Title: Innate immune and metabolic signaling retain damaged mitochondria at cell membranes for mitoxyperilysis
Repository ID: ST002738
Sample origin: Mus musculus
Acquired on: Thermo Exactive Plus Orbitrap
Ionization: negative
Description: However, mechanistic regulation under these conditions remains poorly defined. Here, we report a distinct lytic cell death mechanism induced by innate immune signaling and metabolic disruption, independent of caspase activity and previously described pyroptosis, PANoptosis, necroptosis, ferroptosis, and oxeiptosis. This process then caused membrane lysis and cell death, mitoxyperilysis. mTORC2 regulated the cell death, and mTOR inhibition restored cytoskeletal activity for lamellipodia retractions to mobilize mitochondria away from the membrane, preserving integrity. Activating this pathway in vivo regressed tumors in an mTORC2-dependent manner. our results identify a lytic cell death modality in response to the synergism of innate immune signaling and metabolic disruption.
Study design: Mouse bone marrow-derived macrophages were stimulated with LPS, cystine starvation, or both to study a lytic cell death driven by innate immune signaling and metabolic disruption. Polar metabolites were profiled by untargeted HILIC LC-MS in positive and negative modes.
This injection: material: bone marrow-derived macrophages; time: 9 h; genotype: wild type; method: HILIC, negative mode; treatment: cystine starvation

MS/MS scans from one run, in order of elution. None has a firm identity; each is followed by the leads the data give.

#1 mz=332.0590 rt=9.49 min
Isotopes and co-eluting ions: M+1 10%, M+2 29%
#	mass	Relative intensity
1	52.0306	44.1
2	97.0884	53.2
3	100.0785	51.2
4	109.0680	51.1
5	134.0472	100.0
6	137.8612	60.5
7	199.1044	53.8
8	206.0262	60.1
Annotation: Tentatively 5'-methylthioadenosine, CSCC1OC(n2cnc3c(N)ncnc32)C(O)C1O (C11H15N5O3S, [M+Cl]-).

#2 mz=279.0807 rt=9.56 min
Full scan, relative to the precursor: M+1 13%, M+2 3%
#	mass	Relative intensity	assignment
1	85.0405	6.5	C3H5N2O-
2	91.0552	11.0	C7H7-
3	95.0250	3.1
4	97.0407	42.0	C4H5N2O-
5	109.0408	36.6	C5H5N2O-
6	110.0486	44.4	C5H6N2O-•
7	118.0663	8.0	C8H8N-
8	132.0819	5.3	C9H10N-
9	147.0453	23.7	C9H7O2-
10	160.0769	17.2	C10H10NO-
11	164.0719	100.0	C9H10NO2-
12	172.0770	13.1	C11H10NO-
13	174.0926	3.0
14	189.1035	56.3	C11H13N2O-
15	201.1035	68.1	C12H13N2O-
16	233.0932	75.7	C12H13N2O3-
17	245.0932	73.2	C13H13N2O3-
18	279.0810	10.6	C13H15N2O3S- (precursor)
Annotation: Tentatively 3-phenyl-2-(1,3-thiazolidine-4-carbonylamino)propanoic acid, O=C(O)C(Cc1ccccc1)NC(=O)C1CSCN1 or a related isomer (C13H16N2O3S, [M-H]-). Class: Carboxylic acids and derivatives.
Ranked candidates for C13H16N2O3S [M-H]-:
3-phenyl-2-(1,3-thiazolidine-4-carbonylamino)propanoic acid, O=C(O)C(Cc1ccccc1)NC(=O)C1CSCN1, p=61%
other, p=39%

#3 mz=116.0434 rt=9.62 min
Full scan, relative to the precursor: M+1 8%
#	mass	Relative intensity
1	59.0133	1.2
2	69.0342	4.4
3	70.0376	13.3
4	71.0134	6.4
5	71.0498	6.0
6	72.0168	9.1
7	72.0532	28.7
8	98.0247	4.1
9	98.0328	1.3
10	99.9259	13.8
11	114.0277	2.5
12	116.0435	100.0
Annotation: Ion formula C5H7O3-; adduct and structure open. The selected precursor is its M+1 isotope peak.

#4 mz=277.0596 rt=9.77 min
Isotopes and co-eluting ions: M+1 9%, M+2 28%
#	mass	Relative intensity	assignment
1	64.9862	9.6
2	69.9295	8.4
3	72.9276	10.1
4	125.0357	100.0	C5H5N2O2- (*n1cc(C)c(=O)[nH]c1=O)
5	144.0864	10.4
6	164.0721	79.1	C9H10NO2-
7	189.1037	11.5
8	233.0933	14.0
9	241.0831	15.0	C10H13N2O5-
10	260.2126	12.3
Annotation: Likely Thymidine, Cc1cn(C2CC(O)C(CO)O2)c(=O)[nH]c1=O (C10H14N2O5, [M+Cl]-). A better scan would help confirm this.
Ranked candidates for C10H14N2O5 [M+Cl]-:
Thymidine, Cc1cn(C2CC(O)C(CO)O2)c(=O)[nH]c1=O, p=83%
other, p=17%

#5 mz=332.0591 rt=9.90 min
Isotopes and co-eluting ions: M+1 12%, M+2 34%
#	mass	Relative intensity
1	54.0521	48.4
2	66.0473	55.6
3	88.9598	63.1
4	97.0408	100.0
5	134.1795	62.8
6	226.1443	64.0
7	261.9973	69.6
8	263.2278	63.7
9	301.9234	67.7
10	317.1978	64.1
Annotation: Best ion formula, uncertain: C11H15ClN5O3S-. A better scan would help confirm this. Some main peaks are unassigned, so the spectrum may be mixed.

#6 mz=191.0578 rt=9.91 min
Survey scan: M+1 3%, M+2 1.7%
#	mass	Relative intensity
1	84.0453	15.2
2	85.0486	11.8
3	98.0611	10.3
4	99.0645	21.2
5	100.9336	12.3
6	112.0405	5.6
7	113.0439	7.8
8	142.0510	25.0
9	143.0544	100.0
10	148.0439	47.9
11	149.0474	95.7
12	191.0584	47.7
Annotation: Ion formula C7H12NO3S-; adduct and structure open. The selected precursor is its M+1 isotope peak.

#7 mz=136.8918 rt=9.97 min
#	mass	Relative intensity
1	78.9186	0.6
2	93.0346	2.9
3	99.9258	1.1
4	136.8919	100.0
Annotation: Likely inorganic or metal-containing ion. A better scan would help confirm this.

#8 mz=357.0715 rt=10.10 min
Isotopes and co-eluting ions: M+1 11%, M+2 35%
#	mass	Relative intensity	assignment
1	98.0609	9.1	C5H8NO-
2	148.0440	100.0	C5H10NO2S-
3	172.0439	13.9	C7H10NO2S-
4	181.0986	15.1	C9H13N2O2-
5	187.0916	17.1	C8H15N2OS-
6	229.1018	27.4	C10H17N2O2S-
7	235.0943	13.1	C9H19N2OS2-
8	273.0915	13.3	C11H17N2O4S-
9	277.1050	11.9	C11H21N2O2S2-
10	279.0845	3.9
11	321.0951	87.4	C12H21N2O4S2-
Annotation: Likely CSCCC(NC(=O)C(CCSC)NC(C)=O)C(=O)O or a close isomer (C12H22N2O4S2, [M+Cl]-). Class: Carboxylic acids and derivatives.
Ranked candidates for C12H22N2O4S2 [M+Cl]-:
CSCCC(NC(=O)C(CCSC)NC(C)=O)C(=O)O, p=72%
other, p=28%

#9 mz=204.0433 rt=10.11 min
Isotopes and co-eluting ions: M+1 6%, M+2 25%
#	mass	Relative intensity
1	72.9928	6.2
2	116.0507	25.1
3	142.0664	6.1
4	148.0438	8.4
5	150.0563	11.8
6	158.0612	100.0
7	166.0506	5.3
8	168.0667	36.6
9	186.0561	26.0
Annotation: Ion formula C8H11ClNO3-; adduct and structure open. Another ion of the same compound would help confirm this.

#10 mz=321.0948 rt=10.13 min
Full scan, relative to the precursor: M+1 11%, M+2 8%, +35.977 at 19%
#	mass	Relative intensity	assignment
1	58.0293	4.6	C2H4NO-
2	98.0611	30.6	C5H8NO-
3	100.0404	4.4	C4H6NO2-
4	139.0878	5.1	C7H11N2O-
5	141.0671	5.2	C6H9N2O2-
6	146.0647	9.0	C6H12NOS-
7	148.0439	100.0	C5H10NO2S-
8	172.0439	18.2	C7H10NO2S-
9	181.0984	18.6	C9H13N2O2-
10	187.0912	33.7	C8H15N2OS-
11	211.0912	5.9	C10H15N2OS-
12	229.1017	26.3	C10H17N2O2S-
13	231.0809	10.0	C9H15N2O3S-
14	235.0945	16.6	C9H19N2OS2-
15	273.0913	9.3	C11H17N2O4S-
16	277.1051	4.0	C11H21N2O2S2-
17	279.0842	6.1	C10H19N2O3S2-
18	321.0951	22.5	C12H21N2O4S2- (precursor)
Annotation: Likely CSCCC(NC(=O)C(CCSC)NC(C)=O)C(=O)O or a close isomer (C12H22N2O4S2, [M-H]-). Class: Carboxylic acids and derivatives.
Ranked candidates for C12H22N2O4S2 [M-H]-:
CSCCC(NC(=O)C(CCSC)NC(C)=O)C(=O)O, p=76%
other, p=24%

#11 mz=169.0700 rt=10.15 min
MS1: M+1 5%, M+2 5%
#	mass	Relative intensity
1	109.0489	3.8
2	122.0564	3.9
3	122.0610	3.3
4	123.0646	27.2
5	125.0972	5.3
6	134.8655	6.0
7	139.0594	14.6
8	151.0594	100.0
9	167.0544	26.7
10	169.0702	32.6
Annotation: Ion formula C8H10NO3-; adduct and structure open. The selected precursor is its M+1 isotope peak.

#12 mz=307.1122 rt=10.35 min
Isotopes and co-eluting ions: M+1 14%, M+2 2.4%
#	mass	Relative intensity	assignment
1	57.0340	11.1	C3H5O-
2	82.0170	6.2
3	83.0249	13.3	C3H3N2O-
4	91.0552	81.8	C7H7-
5	98.0247	14.2	C4H4NO2-
6	111.0927	3.0
7	117.0348	6.5	C8H5O-
8	125.0357	5.9	C5H5N2O2-
9	137.0720	31.3	C7H9N2O-
10	158.0612	9.8	C10H8NO-
11	161.0246	76.4	C9H5O3-
12	164.0719	5.9	C9H10NO2-
13	229.1347	100.0	C14H17N2O-
14	250.0636	49.0
Annotation: Tentatively benzylpenilloic acid, CC1(C)SC(CNC(=O)Cc2ccccc2)NC1C(=O)O (C15H20N2O3S, [M-H]-). Class: Carboxylic acids and derivatives.
Ranked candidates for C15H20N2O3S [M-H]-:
benzylpenilloic acid, CC1(C)SC(CNC(=O)Cc2ccccc2)NC1C(=O)O, p=55%
CC1(C)CNC(C(NC(=O)Cc2ccccc2)C(=O)O)S1, p=3%
other, p=42%

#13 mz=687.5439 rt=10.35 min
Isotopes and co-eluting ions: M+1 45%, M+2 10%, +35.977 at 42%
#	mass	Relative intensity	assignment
1	78.9588	74.7	O3P-
2	168.0433	100.0	C4H11NO4P-
3	687.5471	8.6	C38H76N2O6P- (precursor)
Annotation: Ion C38H76N2O6P-, likely [M-H]- of C38H77N2O6P; structure open.
Ranked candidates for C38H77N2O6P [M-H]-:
CCCCCCCCCCCCCC=CC(O)C(COP(=O)(O)OCCN(C)C)NC(=O)CCCCCCCCCCCCCCC, p=21%
other, p=79%

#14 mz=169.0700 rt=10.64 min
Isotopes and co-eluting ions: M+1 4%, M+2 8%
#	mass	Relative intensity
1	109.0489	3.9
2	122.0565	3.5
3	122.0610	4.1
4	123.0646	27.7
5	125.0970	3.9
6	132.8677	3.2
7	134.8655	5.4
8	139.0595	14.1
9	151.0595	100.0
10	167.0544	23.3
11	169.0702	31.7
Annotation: Ion formula C8H10NO3-; adduct and structure open. The selected precursor is its M+1 isotope peak.

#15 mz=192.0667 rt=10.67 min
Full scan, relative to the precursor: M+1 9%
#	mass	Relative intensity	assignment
1	74.0244	100.0	C2H4NO2-
Annotation: Tentatively Phenylacetylglycine, O=C(O)CNC(=O)Cc1ccccc1 (C10H11NO3, [M-H]-).
Ranked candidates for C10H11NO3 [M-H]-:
Phenylacetylglycine, O=C(O)CNC(=O)Cc1ccccc1, p=68%
other, p=32%
